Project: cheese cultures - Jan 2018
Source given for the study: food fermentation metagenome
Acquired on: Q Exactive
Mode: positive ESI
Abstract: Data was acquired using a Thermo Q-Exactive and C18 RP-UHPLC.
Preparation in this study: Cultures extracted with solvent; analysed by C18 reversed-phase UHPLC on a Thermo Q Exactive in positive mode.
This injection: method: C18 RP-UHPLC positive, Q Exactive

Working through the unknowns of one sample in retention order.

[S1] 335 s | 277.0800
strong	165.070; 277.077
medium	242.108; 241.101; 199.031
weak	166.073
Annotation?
Tentative composition C19H14Cl+. Estimated probability 0.79.
Candidates, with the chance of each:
  (2-Chlorophenyl)diphenylmethanol, OC(c1ccccc1)(c1ccccc1)c1ccccc1Cl as [M+H-H2O]+ 0.30
  9-(3-chlorophenyl)-4aH-fluorene, Clc1cccc(C2=C3C=CC=CC3c3ccccc32)c1 as [M+H]+ 0.04
  something else 0.66
Peak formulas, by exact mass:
  m/z 165.070 C13H9+
  m/z 199.031 C13H8Cl+ loss of C6H6
  m/z 241.101 C19H13+ loss of HCl
  m/z 242.108 C19H14+•
  m/z 277.077 C19H14Cl+ precursor

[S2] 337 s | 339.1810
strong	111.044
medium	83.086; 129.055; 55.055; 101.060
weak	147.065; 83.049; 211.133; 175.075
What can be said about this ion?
Tentative composition C18H27O6+. This ion alone may not settle the call. Estimated probability 0.74.
Peak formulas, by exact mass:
  m/z 55.055 C4H7+
  m/z 83.049 C5H7O+
  m/z 83.086 C6H11+
  m/z 101.060 C5H9O2+
  m/z 111.044 C6H7O2+
  m/z 129.055 C6H9O3+
  m/z 147.065 C6H11O4+
  m/z 175.075 C11H11O2+
  m/z 211.133 C12H19O3+

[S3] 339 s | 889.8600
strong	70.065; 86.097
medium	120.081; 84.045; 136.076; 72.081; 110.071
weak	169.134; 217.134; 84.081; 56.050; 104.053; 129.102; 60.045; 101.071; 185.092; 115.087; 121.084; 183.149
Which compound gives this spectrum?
Fragments with one fitting formula: 169.134 C9H17N2O+, 136.076 C8H10NO+, 120.081 C8H10N+, 110.071 C5H8N3+, 86.097 C5H12N+, 84.081 C5H10N+, 84.045 C4H6NO+, 72.081 C4H10N+, 70.065 C4H8N+, 56.050 C3H6N+. Possible markers: 136.076 (tyrosine immonium), 120.081 (phenylalanine immonium), 86.097 (leucine or isoleucine immonium). No formula scored well. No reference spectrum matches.

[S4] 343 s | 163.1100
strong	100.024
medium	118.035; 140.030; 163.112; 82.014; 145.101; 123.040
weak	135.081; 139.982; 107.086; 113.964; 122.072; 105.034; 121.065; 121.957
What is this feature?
Fragments with one fitting formula: 145.101 C11H13+, 122.072 C6H8N3+, 121.065 C8H9O+, 107.086 C8H11+. No formula scored well. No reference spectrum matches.

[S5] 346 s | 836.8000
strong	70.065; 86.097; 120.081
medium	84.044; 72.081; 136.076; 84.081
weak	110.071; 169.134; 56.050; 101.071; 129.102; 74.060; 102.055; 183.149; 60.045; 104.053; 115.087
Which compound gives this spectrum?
Fragments with one fitting formula: 169.134 C9H17N2O+, 136.076 C8H10NO+, 129.102 C6H13N2O+, 120.081 C8H10N+, 110.071 C5H8N3+, 102.055 C4H8NO2+, 101.071 C4H9N2O+, 86.097 C5H12N+, 84.081 C5H10N+, 84.044 C4H6NO+, 74.060 C3H8NO+, 72.081 C4H10N+, 70.065 C4H8N+, 56.050 C3H6N+. Possible markers: 136.076 (tyrosine immonium), 120.081 (phenylalanine immonium), 86.097 (leucine or isoleucine immonium). No formula scored well. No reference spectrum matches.

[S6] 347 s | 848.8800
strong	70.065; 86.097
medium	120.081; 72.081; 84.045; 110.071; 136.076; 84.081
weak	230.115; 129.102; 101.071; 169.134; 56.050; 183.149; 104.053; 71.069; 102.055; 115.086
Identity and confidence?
Fragments with one fitting formula: 169.134 C9H17N2O+, 136.076 C8H10NO+, 129.102 C6H13N2O+, 120.081 C8H10N+, 110.071 C5H8N3+, 101.071 C4H9N2O+, 86.097 C5H12N+, 84.081 C5H10N+, 84.045 C4H6NO+, 72.081 C4H10N+, 70.065 C4H8N+. Possible markers: 120.081 (phenylalanine immonium), 110.071 (histidine immonium), 86.097 (leucine or isoleucine immonium). No formula scored well. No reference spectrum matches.

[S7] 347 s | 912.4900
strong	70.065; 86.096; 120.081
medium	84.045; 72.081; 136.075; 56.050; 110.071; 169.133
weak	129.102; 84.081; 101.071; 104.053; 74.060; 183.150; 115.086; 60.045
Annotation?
Fragments with one fitting formula: 169.133 C9H17N2O+, 136.075 C8H10NO+, 129.102 C6H13N2O+, 120.081 C8H10N+, 110.071 C5H8N3+, 101.071 C4H9N2O+, 86.096 C5H12N+, 84.081 C5H10N+, 84.045 C4H6NO+, 74.060 C3H8NO+, 72.081 C4H10N+, 70.065 C4H8N+, 56.050 C3H6N+. Possible markers: 136.075 (tyrosine immonium), 120.081 (phenylalanine immonium), 86.096 (leucine or isoleucine immonium). No formula scored well. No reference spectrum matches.

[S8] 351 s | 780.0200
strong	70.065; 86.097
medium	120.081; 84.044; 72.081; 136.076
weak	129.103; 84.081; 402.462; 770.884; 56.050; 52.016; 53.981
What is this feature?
Fragments with one fitting formula: 136.076 C8H10NO+, 129.103 C6H13N2O+, 120.081 C8H10N+, 86.097 C5H12N+, 84.081 C5H10N+, 84.044 C4H6NO+, 72.081 C4H10N+, 70.065 C4H8N+, 56.050 C3H6N+. Possible markers: 136.076 (tyrosine immonium), 120.081 (phenylalanine immonium), 86.097 (leucine or isoleucine immonium). No formula scored well. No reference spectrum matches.

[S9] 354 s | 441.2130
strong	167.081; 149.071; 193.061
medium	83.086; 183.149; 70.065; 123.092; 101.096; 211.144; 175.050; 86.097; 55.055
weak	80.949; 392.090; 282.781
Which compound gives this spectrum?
Tentative composition C23H29N4O5+. Estimated probability 0.75.
Peak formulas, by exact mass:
  m/z 55.055 C4H7+
  m/z 70.065 C4H8N+
  m/z 83.086 C6H11+
  m/z 86.097 C5H12N+
  m/z 101.096 C6H13O+
  m/z 123.092 C7H11N2+
  m/z 149.071 C8H9N2O+
  m/z 167.081 C8H11N2O2+
  m/z 175.050 C9H7N2O2+
  m/z 183.149 C10H19N2O+
  m/z 193.061 C9H9N2O3+
  m/z 211.144 C11H19N2O2+

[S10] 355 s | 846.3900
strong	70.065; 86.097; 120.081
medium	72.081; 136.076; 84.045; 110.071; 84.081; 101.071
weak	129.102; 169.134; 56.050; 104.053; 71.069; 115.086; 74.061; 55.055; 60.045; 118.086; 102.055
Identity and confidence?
Fragments with one fitting formula: 169.134 C9H17N2O+, 136.076 C8H10NO+, 129.102 C6H13N2O+, 120.081 C8H10N+, 115.086 C5H11N2O+, 110.071 C5H8N3+, 101.071 C4H9N2O+, 86.097 C5H12N+, 84.081 C5H10N+, 84.045 C4H6NO+, 74.061 C3H8NO+, 72.081 C4H10N+, 70.065 C4H8N+, 56.050 C3H6N+. Possible markers: 136.076 (tyrosine immonium), 120.081 (phenylalanine immonium), 86.097 (leucine or isoleucine immonium). No formula scored well. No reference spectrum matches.

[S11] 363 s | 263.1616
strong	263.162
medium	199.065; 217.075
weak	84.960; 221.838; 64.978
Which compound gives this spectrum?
Tentative composition C14H24NaO3+. This ion alone may not settle the call.

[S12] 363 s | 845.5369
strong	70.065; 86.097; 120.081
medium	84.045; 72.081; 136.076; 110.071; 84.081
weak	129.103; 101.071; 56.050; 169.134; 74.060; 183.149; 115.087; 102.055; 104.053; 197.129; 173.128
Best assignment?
Fragments with one fitting formula: 169.134 C9H17N2O+, 136.076 C8H10NO+, 129.103 C6H13N2O+, 120.081 C8H10N+, 115.087 C5H11N2O+, 110.071 C5H8N3+, 102.055 C4H8NO2+, 101.071 C4H9N2O+, 86.097 C5H12N+, 84.081 C5H10N+, 84.045 C4H6NO+, 74.060 C3H8NO+, 72.081 C4H10N+, 70.065 C4H8N+, 56.050 C3H6N+. Possible markers: 136.076 (tyrosine immonium), 120.081 (phenylalanine immonium), 86.097 (leucine or isoleucine immonium). No formula scored well. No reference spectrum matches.

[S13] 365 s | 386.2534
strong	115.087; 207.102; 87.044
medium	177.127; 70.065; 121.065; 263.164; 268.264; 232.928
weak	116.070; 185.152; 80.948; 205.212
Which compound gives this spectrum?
Ion formula C20H36NO6+; adduct and structure open. Class: Benzene and substituted derivatives. Estimated probability 0.99.
Peak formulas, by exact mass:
  m/z 87.044 C4H7O2+
  m/z 121.065 C8H9O+
  m/z 177.127 C12H17O+
  m/z 207.102 C12H15O3+
  m/z 268.264 C17H34NO+

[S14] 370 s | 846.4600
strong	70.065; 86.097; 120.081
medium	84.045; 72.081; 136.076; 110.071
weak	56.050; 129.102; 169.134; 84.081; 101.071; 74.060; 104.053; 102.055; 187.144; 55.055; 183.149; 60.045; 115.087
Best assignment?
Fragments with one fitting formula: 169.134 C9H17N2O+, 136.076 C8H10NO+, 129.102 C6H13N2O+, 120.081 C8H10N+, 110.071 C5H8N3+, 102.055 C4H8NO2+, 101.071 C4H9N2O+, 86.097 C5H12N+, 84.081 C5H10N+, 84.045 C4H6NO+, 74.060 C3H8NO+, 72.081 C4H10N+, 70.065 C4H8N+, 56.050 C3H6N+, 55.055 C4H7+. Possible markers: 120.081 (phenylalanine immonium), 86.097 (leucine or isoleucine immonium), 84.045 (glutamate or glutamine fragment). No formula scored well. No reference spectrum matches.

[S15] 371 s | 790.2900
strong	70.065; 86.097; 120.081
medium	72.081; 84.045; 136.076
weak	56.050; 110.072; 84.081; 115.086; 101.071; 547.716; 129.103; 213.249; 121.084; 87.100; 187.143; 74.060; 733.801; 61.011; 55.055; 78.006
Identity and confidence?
Fragments with one fitting formula: 136.076 C8H10NO+, 120.081 C8H10N+, 115.086 C5H11N2O+, 101.071 C4H9N2O+, 86.097 C5H12N+, 84.081 C5H10N+, 84.045 C4H6NO+, 72.081 C4H10N+, 70.065 C4H8N+, 56.050 C3H6N+. Possible markers: 136.076 (tyrosine immonium), 120.081 (phenylalanine immonium), 86.097 (leucine or isoleucine immonium). No formula scored well. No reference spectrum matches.

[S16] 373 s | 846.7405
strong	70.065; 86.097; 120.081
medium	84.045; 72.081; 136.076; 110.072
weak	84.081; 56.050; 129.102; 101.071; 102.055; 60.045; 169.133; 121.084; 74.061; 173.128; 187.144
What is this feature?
Fragments with one fitting formula: 169.133 C9H17N2O+, 136.076 C8H10NO+, 129.102 C6H13N2O+, 120.081 C8H10N+, 110.072 C5H8N3+, 102.055 C4H8NO2+, 101.071 C4H9N2O+, 86.097 C5H12N+, 84.081 C5H10N+, 84.045 C4H6NO+, 72.081 C4H10N+, 70.065 C4H8N+, 60.045 C2H6NO+, 56.050 C3H6N+. Possible markers: 136.076 (tyrosine immonium), 120.081 (phenylalanine immonium), 86.097 (leucine or isoleucine immonium). No formula scored well. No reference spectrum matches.

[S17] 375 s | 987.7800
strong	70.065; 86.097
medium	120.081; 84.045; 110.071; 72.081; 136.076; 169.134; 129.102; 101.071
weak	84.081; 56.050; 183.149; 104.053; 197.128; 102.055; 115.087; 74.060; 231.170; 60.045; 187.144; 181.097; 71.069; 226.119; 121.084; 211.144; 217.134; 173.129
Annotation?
Fragments with one fitting formula: 169.134 C9H17N2O+, 136.076 C8H10NO+, 129.102 C6H13N2O+, 120.081 C8H10N+, 115.087 C5H11N2O+, 110.071 C5H8N3+, 102.055 C4H8NO2+, 101.071 C4H9N2O+, 86.097 C5H12N+, 84.081 C5H10N+, 84.045 C4H6NO+, 74.060 C3H8NO+, 72.081 C4H10N+, 70.065 C4H8N+, 56.050 C3H6N+. Possible markers: 120.081 (phenylalanine immonium), 110.071 (histidine immonium), 86.097 (leucine or isoleucine immonium). No formula scored well. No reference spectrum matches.

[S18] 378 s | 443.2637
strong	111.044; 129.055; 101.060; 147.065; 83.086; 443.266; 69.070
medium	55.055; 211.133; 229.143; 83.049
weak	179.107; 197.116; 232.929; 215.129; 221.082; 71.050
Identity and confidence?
C23H39O8+; most likely C23H38O8 as [M+H]+. No structure assigned. Estimated probability 0.83.
Candidates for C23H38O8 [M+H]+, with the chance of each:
  CC1(C)COC(=O)CCCCC(=O)OCCCCCCOC(=O)CCCCC(=O)OC1 0.15
  CC1(C)CCOC(=O)CCCCC(=O)OCC(C)(C)COC(=O)CCCCC(=O)OC1 (in silico) 0.11
  something else 0.74
Peak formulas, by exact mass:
  m/z 55.055 C4H7+
  m/z 69.070 C5H9+
  m/z 83.049 C5H7O+
  m/z 83.086 C6H11+
  m/z 101.060 C5H9O2+
  m/z 111.044 C6H7O2+
  m/z 129.055 C6H9O3+
  m/z 147.065 C6H11O4+
  m/z 179.107 C11H15O2+
  m/z 197.116 C11H17O3+
  m/z 211.133 C12H19O3+
  m/z 229.143 C12H21O4+
  m/z 443.266 C23H39O8+ precursor

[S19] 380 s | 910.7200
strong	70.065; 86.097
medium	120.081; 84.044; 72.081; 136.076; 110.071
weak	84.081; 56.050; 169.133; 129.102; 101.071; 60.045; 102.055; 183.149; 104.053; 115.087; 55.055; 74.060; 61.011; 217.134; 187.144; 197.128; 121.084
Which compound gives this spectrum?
Fragments with one fitting formula: 169.133 C9H17N2O+, 136.076 C8H10NO+, 129.102 C6H13N2O+, 120.081 C8H10N+, 110.071 C5H8N3+, 102.055 C4H8NO2+, 101.071 C4H9N2O+, 86.097 C5H12N+, 84.081 C5H10N+, 84.044 C4H6NO+, 72.081 C4H10N+, 70.065 C4H8N+, 60.045 C2H6NO+, 56.050 C3H6N+. Possible markers: 136.076 (tyrosine immonium), 120.081 (phenylalanine immonium), 86.097 (leucine or isoleucine immonium). No formula scored well. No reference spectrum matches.
